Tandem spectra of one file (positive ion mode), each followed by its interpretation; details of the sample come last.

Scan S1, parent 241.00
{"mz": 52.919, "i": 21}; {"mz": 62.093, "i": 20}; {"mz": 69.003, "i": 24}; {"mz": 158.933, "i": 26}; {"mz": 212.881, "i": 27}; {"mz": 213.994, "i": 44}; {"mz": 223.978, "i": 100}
Reads as inorganic or metal-containing ion. Estimated probability 0.65. RT 40.2 min.

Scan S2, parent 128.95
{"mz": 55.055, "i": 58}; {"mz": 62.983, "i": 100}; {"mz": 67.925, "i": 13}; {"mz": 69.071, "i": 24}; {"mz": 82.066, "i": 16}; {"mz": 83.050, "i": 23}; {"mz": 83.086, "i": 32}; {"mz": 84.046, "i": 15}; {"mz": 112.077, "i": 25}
Formula: undetermined. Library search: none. RT 40.2 min.

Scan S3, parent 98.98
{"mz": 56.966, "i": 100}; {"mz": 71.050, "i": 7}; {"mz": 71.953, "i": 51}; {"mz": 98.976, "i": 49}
Reads as inorganic or metal-containing ion. Estimated probability 0.80. RT 40.2 min.

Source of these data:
Sample origin: Mycobacterium_sp
Acquired on: Q Exactive
Preparation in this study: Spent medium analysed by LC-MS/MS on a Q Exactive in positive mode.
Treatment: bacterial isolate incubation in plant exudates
Material: spent medium
Method: Q Exactive, positive mode, LC-MS/MS
Strain: URHB0044
Dataset: Avena isolates exudates uptake
Keywords: Avena, isolates, exudates, uptake
